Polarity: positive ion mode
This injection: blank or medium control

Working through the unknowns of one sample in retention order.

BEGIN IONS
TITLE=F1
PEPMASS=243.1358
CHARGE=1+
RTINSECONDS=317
57.0704 262 C4H9+
69.0703 225 C5H9+
81.0701 261 C6H9+
91.8888 180
95.0855 539 C7H11+
109.1014 218 C8H13+
151.1484 266 C11H19+ (C3HNaO2 lost)
215.1644 466
226.1803 200
243.1359 999 C14H20NaO2+ (precursor)
END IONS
Ion formula probably C14H20NaO2+. Another ion of the same compound would help confirm this. (p = 0.83)

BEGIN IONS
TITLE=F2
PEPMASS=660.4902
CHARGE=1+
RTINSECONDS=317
57.0704 172 C4H9+
71.0858 170 C5H11+
85.1013 206 C6H13+
87.0441 134 C4H7O2+
89.0598 999 C4H9O2+
117.0911 63 C6H13O2+
133.0864 661 C6H13O3+
134.0895 61
177.1125 90 C8H17O4+
472.0173 59
END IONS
Tentatively CCCCCCCCCCOCCOCCOCCOCCOCCOCCOCCOCCOCCOCCOCCO or a related isomer (C32H66O12, [M+NH4]+). Likely class: Organooxygen compounds. (p = 0.60).
Candidates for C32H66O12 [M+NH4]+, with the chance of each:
- 0.60 CCCCCCCCCCOCCOCCOCCOCCOCCOCCOCCOCCOCCOCCOCCO
- 0.40 something else

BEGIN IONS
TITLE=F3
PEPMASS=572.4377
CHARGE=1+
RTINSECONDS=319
57.0704 154 C4H9+
71.0859 222 C5H11+
73.0651 65 C4H9O+
85.1014 239 C6H13+
87.0442 82 C4H7O2+
89.0598 999 C4H9O2+
90.0631 44
117.0912 51 C6H13O2+
133.0863 539 C6H13O3+
177.1127 111 C8H17O4+
END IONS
Tentatively CCCCCCCCCCOCCOCCOCCOCCOCCOCCOCCOCCOCCO or a related isomer (C28H58O10, [M+NH4]+). Likely class: Organooxygen compounds. (p = 0.53).
Candidates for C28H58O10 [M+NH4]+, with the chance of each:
- 0.53 CCCCCCCCCCOCCOCCOCCOCCOCCOCCOCCOCCOCCO
- 0.04 CC(C)CCCCCCCOCCOCCOCCOCCOCCOCCOCCOCCOCCO
- 0.43 something else

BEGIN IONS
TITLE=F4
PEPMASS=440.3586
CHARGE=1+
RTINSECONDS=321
57.0704 154 C4H9+
71.0859 139 C5H11+
85.1013 177 C6H13+
89.0598 999 C4H9O2+
90.0631 41
90.9767 78
133.0863 495 C6H13O3+
177.1124 144 C8H17O4+
283.1753 198 C12H27O7+
423.3317 78 C22H47O7+ (NH3 lost)
END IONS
Tentatively CCCCCCCCCCOCCOCCOCCOCCOCCOCCO or a related isomer (C22H46O7, [M+NH4]+). Likely class: Organooxygen compounds. (p = 0.63).
Candidates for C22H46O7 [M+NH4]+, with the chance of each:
- 0.63 CCCCCCCCCCOCCOCCOCCOCCOCCOCCO
- 0.06 CC(C)CCCCCCCOCCOCCOCCOCCOCCOCCO
- 0.31 something else

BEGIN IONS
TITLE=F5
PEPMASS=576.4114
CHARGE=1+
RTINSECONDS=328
57.0705 456 C4H9+
89.0599 999 C4H9O2+
91.8900 120
121.0651 271 C8H9O+
133.0863 478 C6H13O3+
147.0807 131 C10H11O+
165.0918 180 C10H13O2+
177.1126 135 C8H17O4+
233.1904 169 C16H25O+
277.2164 234 C18H29O2+
END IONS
Tentatively CCCCCCCCc1ccc(OCCOCCOCCOCCOCCOCCOCCOCCO)cc1 or a related isomer (C30H54O9, [M+NH4]+). Likely class: Benzene and substituted derivatives. (p = 0.52).
Candidates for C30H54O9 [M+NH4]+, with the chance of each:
- 0.30 Anapoe-X-114, CC(C)(C)CC(C)(C)c1ccc(OCCOCCOCCOCCOCCOCCOCCOCCO)cc1
- 0.27 CCCCCCCCc1ccc(OCCOCCOCCOCCOCCOCCOCCOCCO)cc1
- 0.43 something else

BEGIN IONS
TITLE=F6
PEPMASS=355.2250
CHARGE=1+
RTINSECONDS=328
55.0548 375 C4H7+
57.0704 611 C4H9+
83.0857 360 C6H11+
90.9767 321
95.0857 183 C7H11+
98.9843 247 H4O4P+
101.0963 335 C6H13O+
109.1015 284 C8H13+
199.0736 999 C6H16O5P+
255.1361 286 C10H24O5P+
END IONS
Likely formula C16H35O6P ([M+H]+, ion C16H36O6P+). (p = 0.88).
Candidates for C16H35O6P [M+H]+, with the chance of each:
- 0.21 CCCCOCCOP(=O)(OCCCC)OCCOCCCC (in silico)
- 0.79 something else

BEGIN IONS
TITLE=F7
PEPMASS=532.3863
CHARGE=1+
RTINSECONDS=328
57.0704 489 C4H9+
89.0598 999
121.0651 333 C8H9O+
133.0863 606
147.0809 126 C10H11O+
165.0913 209 C10H13O2+
177.1130 105
233.1904 220 C16H25O+
277.2166 243 C18H29O2+
403.2329 192 C20H35O8+
END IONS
Likely CC(C)(C)CC(C)(C)c1ccc(OCCOCCOCCOCCOCCOCCOCCO)cc1 (C28H50O8, [M+NH4]+). Likely class: Benzene and substituted derivatives. (p = 0.77).
Candidates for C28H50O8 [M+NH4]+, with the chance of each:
- 0.77 CC(C)(C)CC(C)(C)c1ccc(OCCOCCOCCOCCOCCOCCOCCO)cc1
- 0.23 something else

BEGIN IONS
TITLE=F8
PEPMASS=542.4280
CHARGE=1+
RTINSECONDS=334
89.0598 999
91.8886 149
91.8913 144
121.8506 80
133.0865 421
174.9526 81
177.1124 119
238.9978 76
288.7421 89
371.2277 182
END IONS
Fragments with one fitting formula: 133.0865 C6H13O3+, 89.0598 C4H9O2+. Formula: undetermined. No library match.

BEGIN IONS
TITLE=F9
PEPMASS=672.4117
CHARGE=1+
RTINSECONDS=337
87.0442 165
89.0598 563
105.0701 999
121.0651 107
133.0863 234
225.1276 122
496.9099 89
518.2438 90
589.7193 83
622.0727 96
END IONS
Fragments with one fitting formula: 133.0863 C6H13O3+, 121.0651 C8H9O+, 105.0701 C8H9+, 89.0598 C4H9O2+, 87.0442 C4H7O2+. Tentative formulas, best first: C38H58NO9+, score 0.48. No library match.

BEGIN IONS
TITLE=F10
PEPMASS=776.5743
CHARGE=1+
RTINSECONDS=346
87.0442 99 C4H7O2+
89.0599 999 C4H9O2+
90.0631 39
91.8902 38
131.0705 44 C6H11O3+
133.0863 565 C6H13O3+
134.0897 34
177.1129 143 C8H17O4+
359.9189 33
694.6689 35
END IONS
Ion formula probably C38H82NO14+. Likely class: Organooxygen compounds. (p = 0.50).
Candidates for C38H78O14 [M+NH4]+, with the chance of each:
- 0.42 CCCCCCCCCCCCOCCOCCOCCOCCOCCOCCOCCOCCOCCOCCOCCOCCOCCO
- 0.58 something else

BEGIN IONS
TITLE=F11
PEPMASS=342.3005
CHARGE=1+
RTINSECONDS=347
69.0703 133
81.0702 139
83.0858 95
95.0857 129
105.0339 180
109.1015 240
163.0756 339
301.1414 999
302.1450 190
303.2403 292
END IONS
Likely formula C20H36O3 ([M+NH4]+, ion C20H40NO3+). Much of the strong signal is not assigned to this ion.

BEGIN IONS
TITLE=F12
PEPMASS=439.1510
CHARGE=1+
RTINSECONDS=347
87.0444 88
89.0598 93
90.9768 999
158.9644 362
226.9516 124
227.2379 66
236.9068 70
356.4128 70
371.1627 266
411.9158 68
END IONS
Fragments with one fitting formula: 89.0598 C4H9O2+, 87.0444 C4H7O2+. Formula: undetermined. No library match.

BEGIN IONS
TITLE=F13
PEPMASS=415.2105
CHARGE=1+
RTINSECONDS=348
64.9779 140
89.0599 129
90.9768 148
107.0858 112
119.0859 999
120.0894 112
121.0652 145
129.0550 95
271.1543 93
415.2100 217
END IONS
Fragments with one fitting formula: 129.0550 C6H9O3+, 121.0652 C8H9O+, 119.0859 C9H11+, 107.0858 C8H11+, 89.0599 C4H9O2+. Formula: undetermined. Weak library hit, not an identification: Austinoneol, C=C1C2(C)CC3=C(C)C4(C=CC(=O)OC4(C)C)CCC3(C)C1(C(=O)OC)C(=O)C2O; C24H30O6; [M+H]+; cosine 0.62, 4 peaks.

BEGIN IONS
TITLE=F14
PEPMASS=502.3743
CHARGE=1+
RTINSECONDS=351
71.0859 303 C5H11+
85.1013 191 C6H13+
89.0598 999
121.0650 436 C8H9O+
133.0863 417
165.0912 261 C10H13O2+
177.1119 142
247.2059 153 C17H27O+
291.2323 229
359.2067 151 C18H31O7+
END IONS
Tentatively CCCCCCCCCc1ccc(OCCOCCOCCOCCOCCOCCO)cc1 or a related isomer (C27H48O7, [M+NH4]+). Likely class: Benzene and substituted derivatives. (p = 0.50).
Candidates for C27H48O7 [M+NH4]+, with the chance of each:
- 0.21 CCCCCCC(C)(C)c1ccc(OCCOCCOCCOCCOCCOCCO)cc1
- 0.14 CCCCCCCCCc1ccc(OCCOCCOCCOCCOCCOCCO)cc1
- 0.65 something else

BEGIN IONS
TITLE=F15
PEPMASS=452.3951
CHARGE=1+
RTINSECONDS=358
57.0704 138 C4H9+
71.0859 282 C5H11+
85.0649 104 C5H9O+
87.0441 161 C4H7O2+
89.0598 154
90.9767 167
113.0601 131 C6H9O2+
133.0862 143
141.0916 121 C8H13O2+
149.0236 999
END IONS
Ion formula probably C24H54NO6+. The call may need more than this one scan. (p = 0.68).
Candidates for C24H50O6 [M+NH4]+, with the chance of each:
- 0.32 CCCCCCCCCCCCCCOCCOCCOCCOCCOCCO
- 0.68 something else

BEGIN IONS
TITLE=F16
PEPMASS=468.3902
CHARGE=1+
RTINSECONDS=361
57.0704 209 C4H9+
71.0859 191 C5H11+
85.1013 141 C6H13+
89.0598 999
90.0631 43
133.0863 480
177.1126 107
257.2477 51 C16H33O2+
283.1755 147 C12H27O7+
451.3637 74 C24H51O7+ (NH3 lost)
END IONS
Tentatively Hexaethylene glycol monododecyl ether, CCCCCCCCCCCCOCCOCCOCCOCCOCCOCCO or a related isomer (C24H50O7, [M+NH4]+). Likely class: Organooxygen compounds. (p = 0.57).
Candidates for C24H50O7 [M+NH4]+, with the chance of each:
- 0.57 Hexaethylene glycol monododecyl ether, CCCCCCCCCCCCOCCOCCOCCOCCOCCOCCO
- 0.43 something else

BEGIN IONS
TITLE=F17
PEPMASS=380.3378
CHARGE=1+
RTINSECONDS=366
57.0704 178 C4H9+
85.1014 207 C6H13+
89.0598 999
90.9768 104
129.0481 118
133.0864 371
145.0432 110
177.1124 107
195.1234 712 C8H19O5+
196.1270 107
END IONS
Tentatively 3,6,9,12-Tetraoxatetracosan-1-ol, CCCCCCCCCCCCOCCOCCOCCOCCO or a related isomer (C20H42O5, [M+NH4]+). Likely class: Organooxygen compounds. (p = 0.66).
Candidates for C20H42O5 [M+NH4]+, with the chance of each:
- 0.66 3,6,9,12-Tetraoxatetracosan-1-ol, CCCCCCCCCCCCOCCOCCOCCOCCO
- 0.09 2-[2-[2-(2-dodecan-2-yloxyethoxy)ethoxy]ethoxy]ethanol, CCCCCCCCCCC(C)OCCOCCOCCOCCO
- 0.06 2-[2-[2-(2-dodecan-3-yloxyethoxy)ethoxy]ethoxy]ethanol, CCCCCCCCCC(CC)OCCOCCOCCOCCO
- 0.19 something else

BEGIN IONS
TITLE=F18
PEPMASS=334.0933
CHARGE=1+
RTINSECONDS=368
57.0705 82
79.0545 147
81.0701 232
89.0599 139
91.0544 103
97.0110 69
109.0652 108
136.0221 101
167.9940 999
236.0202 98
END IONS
Tentative formulas, best first: C17H20NO2S2+, score 0.82. The first would be C17H19NO2S2 as [M+H]+. Assuming C17H20NO2S2+: assigned ions: 236.0202 C11H10NOS2+, 167.9940 C7H6NS2+, 136.0221 C7H6NS+, 109.0652 C7H9O+, 97.0110 C5H5S+, 91.0544 C7H7+, 81.0701 C6H9+, 79.0545 C6H7+, 57.0705 C4H9+. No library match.

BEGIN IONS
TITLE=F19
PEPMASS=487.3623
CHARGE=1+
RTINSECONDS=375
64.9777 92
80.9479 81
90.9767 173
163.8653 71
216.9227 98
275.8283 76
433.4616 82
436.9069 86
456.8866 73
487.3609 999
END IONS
Ion formula probably C25H52NaO7+. Another ion of the same compound would help confirm this.

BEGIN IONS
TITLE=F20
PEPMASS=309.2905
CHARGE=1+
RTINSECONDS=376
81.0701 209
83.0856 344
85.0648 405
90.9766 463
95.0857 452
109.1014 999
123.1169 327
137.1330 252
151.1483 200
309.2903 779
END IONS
Fragments with one fitting formula: 151.1483 C11H19+, 137.1330 C10H17+, 123.1169 C9H15+, 109.1014 C8H13+, 95.0857 C7H11+, 85.0648 C5H9O+, 83.0856 C6H11+, 81.0701 C6H9+. Formula: undetermined. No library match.

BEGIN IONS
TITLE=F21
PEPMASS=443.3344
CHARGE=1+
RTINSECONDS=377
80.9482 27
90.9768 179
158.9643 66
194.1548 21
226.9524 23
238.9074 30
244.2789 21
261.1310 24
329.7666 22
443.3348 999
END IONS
The ion is C23H48NaO6+. Another ion of the same compound would help confirm this.

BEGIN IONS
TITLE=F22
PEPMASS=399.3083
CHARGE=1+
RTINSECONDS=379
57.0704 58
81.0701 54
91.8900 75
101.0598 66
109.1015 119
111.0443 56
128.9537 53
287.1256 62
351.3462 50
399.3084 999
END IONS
The ion is C21H44NaO5+. Another ion of the same compound would help confirm this.

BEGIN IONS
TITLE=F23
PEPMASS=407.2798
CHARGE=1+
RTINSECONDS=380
57.0704 135 C4H9+
69.0702 181 C5H9+
71.0859 114 C5H11+
89.0600 95
99.0806 151 C6H11O+
103.0391 107 C4H7O3+
149.0237 999 C8H5O3+
150.0270 102
167.0342 78 C8H7O4+
251.0468 140
END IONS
Likely formula C24H38O5 ([M+H]+, ion C24H39O5+). (p = 0.74)

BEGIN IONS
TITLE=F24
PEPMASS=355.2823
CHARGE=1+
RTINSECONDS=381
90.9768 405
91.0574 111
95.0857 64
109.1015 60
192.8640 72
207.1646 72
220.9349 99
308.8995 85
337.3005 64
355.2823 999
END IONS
The ion is C19H40NaO4+. Another ion of the same compound would help confirm this.

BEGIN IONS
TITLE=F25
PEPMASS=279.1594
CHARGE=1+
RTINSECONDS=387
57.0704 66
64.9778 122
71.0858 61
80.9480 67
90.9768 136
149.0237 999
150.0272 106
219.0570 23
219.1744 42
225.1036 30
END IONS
Tentative formulas, best first: C16H23O4+, score 0.66. The first would be C16H22O4 as [M+H]+. Assuming C16H23O4+: fragments: 149.0237 C8H5O3+, 71.0858 C5H11+, 57.0704 C4H9+. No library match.

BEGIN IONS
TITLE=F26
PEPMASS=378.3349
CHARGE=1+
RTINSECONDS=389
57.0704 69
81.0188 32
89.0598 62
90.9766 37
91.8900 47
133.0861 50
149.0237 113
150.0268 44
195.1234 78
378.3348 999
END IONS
The ion is C22H45NNaO2+. Another ion of the same compound would help confirm this.

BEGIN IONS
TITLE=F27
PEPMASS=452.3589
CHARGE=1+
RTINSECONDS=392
57.0704 418 C4H9+
71.0859 317 C5H11+
73.0288 497 C3H5O2+
85.1013 251 C6H13+
89.0598 999 C4H9O2+
90.9767 251
91.8900 149
133.0864 608 C6H13O3+
149.0237 178
239.1493 221 C10H23O6+
END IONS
Likely formula C23H46O7 ([M+NH4]+, ion C23H50NO7+). Likely class: Carboxylic acids and derivatives. (p = 0.84).
Candidates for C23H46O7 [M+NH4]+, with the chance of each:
- 0.09 CCCCCCCCCCCCOCCOCCOCCOCCOCCOC=O (in silico)
- 0.07 C=CCCCCCCCCCOCCOCCOCCOCCOCCOCCO
- 0.84 something else

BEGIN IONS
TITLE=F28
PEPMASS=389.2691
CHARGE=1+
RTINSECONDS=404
57.0704 107 C4H9+
69.0702 67 C5H9+
71.0859 142 C5H11+
89.0599 22
90.9767 37
149.0236 999 C8H5O3+
150.0272 51
167.0340 100 C8H7O4+
184.8895 51
252.8766 22
END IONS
Likely formula C24H36O4 ([M+H]+, ion C24H37O4+). Likely class: Benzene and substituted derivatives. (p = 0.88).
Candidates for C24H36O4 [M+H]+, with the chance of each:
- 0.14 2-O-(2-cyclohexylethyl) 1-O-octyl benzene-1,2-dicarboxylate, CCCCCCCCOC(=O)c1ccccc1C(=O)OCCC1CCCCC1
- 0.14 CCCCC(CC)COC(=O)c1ccccc1C(=O)OCCC1CCCCC1
- 0.05 2-O-(2-ethylcyclohexyl) 1-O-octyl benzene-1,2-dicarboxylate, CCCCCCCCOC(=O)c1ccccc1C(=O)OC1CCCCC1CC
- 0.67 something else

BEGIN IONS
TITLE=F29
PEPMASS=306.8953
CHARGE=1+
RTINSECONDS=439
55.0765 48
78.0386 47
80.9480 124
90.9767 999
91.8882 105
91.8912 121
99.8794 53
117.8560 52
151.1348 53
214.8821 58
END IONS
Likely inorganic or metal-containing ion. (p = 0.65)

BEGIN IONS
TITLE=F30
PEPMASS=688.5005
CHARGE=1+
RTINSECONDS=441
67.0546 124 C5H7+
83.0858 124 C6H11+
97.1014 341 C7H13+
125.0965 480 C8H13O+
171.1019 170 C9H15O3+
189.1126 417 C9H17O4+
227.1280 999 C12H19O4+
397.2231 250
415.2332 179 C21H35O8+
483.3686 231 C28H51O6+
END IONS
Ion formula probably C37H70NO10+.
